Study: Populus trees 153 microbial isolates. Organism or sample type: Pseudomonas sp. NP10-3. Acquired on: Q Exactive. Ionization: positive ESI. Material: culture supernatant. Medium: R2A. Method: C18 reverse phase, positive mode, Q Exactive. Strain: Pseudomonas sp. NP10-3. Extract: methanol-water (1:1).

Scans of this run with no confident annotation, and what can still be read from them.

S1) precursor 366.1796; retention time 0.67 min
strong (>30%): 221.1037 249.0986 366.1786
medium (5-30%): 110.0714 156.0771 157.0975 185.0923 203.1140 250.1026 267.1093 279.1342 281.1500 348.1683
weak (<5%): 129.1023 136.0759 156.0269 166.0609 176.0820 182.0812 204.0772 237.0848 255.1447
Likely formula C16H23N5O5 ([M+H]+, ion C16H24N5O5+).

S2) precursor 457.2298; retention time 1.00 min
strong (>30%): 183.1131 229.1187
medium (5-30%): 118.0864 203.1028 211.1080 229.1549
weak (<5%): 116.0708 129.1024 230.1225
Tentative composition C20H33N4O8+.

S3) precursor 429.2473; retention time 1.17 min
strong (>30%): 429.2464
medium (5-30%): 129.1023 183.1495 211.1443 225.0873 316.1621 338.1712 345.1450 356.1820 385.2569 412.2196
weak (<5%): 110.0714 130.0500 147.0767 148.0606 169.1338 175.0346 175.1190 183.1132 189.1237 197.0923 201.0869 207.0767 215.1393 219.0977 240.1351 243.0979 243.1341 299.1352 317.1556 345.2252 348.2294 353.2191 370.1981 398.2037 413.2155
Mass differences fit CO2 to 385.2569. By mass alone: 169.1338 C9H17N2O+, 148.0606 C5H10NO4+, 147.0767 C5H11N2O3+, 130.0500 C5H8NO3+, 129.1023 C6H13N2O+, 110.0714 C5H8N3+. Formula: undetermined. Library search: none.

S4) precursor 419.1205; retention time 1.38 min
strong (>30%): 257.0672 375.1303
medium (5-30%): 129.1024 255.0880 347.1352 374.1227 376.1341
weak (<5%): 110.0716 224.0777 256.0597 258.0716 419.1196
Mass differences fit CO2 to 375.1303, C6H10O5 to 257.0672. By mass alone: 129.1024 C6H13N2O+. Formula candidates: C19H23N4O3S2+ (score 0.49, explains 91%); C18H19N4O8+ (score 0.18, explains 91%). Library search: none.

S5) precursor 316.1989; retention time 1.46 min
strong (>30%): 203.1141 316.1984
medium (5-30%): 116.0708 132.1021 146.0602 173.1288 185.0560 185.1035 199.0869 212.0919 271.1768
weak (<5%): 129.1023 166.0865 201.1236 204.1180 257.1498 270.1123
Mass differences fit CH3NO to 271.1768. By mass alone: 173.1288 C8H17N2O2+, 132.1021 C6H14NO2+, 116.0708 C5H10NO2+. Formula: undetermined. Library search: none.

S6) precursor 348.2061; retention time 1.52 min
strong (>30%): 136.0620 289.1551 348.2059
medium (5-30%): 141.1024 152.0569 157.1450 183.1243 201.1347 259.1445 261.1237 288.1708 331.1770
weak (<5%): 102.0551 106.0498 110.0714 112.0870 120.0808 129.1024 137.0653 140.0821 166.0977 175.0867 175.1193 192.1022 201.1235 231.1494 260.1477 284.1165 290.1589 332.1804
By mass alone: 157.1450 C7H17N4+, 141.1024 C7H13N2O+, 136.0620 C5H6N5+, 129.1024 C6H13N2O+, 120.0808 C8H10N+, 110.0714 C5H8N3+. Formula: undetermined. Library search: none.

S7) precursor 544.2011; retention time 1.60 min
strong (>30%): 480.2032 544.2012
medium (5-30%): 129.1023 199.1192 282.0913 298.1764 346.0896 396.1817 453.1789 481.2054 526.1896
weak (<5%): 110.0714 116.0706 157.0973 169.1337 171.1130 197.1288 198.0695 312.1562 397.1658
Tentative composition C21H34N7O6S2+.

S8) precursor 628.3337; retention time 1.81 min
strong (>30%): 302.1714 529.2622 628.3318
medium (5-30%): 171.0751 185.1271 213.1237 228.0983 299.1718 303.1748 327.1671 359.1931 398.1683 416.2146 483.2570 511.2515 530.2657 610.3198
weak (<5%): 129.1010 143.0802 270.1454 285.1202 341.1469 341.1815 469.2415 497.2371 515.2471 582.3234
Tentative composition C27H46N7O10+.

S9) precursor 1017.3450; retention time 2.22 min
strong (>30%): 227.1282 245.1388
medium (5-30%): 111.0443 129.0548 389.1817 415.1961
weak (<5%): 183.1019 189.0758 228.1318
By mass alone: 129.0548 C6H9O3+, 111.0443 C6H7O2+. Formula: undetermined. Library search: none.

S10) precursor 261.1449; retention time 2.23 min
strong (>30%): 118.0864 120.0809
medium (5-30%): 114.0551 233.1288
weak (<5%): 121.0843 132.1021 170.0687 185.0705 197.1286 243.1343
Tentative composition C11H21N2O5+. Likely class: Carboxylic acids and derivatives.

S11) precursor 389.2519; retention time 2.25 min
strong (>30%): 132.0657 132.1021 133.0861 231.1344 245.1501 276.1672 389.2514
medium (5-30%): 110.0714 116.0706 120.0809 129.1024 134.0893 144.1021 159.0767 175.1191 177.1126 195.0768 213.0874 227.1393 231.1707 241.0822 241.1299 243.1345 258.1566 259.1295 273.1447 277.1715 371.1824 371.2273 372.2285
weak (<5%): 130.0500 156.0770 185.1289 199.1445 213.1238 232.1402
Likely formula C16H32N6O5 ([M+H]+, ion C16H33N6O5+).

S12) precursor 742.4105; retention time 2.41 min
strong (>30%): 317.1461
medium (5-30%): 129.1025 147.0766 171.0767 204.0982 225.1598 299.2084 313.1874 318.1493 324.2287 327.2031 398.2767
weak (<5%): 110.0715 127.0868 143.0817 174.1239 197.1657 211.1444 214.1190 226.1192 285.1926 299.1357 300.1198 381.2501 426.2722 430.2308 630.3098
Tentative composition C32H56N9O11+.

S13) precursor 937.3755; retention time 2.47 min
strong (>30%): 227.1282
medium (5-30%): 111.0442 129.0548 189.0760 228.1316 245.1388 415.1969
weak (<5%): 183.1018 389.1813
By mass alone: 129.0548 C6H9O3+, 111.0442 C6H7O2+. Formula: undetermined. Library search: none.

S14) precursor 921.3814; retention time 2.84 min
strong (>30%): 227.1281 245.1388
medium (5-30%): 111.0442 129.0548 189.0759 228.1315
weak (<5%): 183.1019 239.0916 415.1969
By mass alone: 129.0548 C6H9O3+, 111.0442 C6H7O2+. Formula: undetermined. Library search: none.

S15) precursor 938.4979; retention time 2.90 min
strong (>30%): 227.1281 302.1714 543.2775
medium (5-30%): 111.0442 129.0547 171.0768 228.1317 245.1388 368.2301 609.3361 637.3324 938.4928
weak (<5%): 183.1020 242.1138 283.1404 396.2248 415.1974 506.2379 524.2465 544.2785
By mass alone: 171.0768 C7H11N2O3+, 129.0547 C6H9O3+, 111.0442 C6H7O2+. Formula: undetermined. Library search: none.

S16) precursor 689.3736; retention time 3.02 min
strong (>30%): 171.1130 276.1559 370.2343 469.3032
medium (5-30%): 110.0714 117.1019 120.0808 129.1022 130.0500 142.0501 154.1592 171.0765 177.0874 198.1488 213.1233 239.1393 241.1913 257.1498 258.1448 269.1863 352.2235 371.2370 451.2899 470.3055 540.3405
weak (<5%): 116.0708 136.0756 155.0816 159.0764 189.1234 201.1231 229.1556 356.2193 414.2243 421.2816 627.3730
By mass alone: 171.1130 C8H15N2O2+, 171.0765 C7H11N2O3+, 154.1592 C10H20N+, 142.0501 C6H8NO3+, 129.1022 C6H13N2O+, 120.0808 C8H10N+, 117.1019 C5H13N2O+, 110.0714 C5H8N3+. Formula: undetermined. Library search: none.
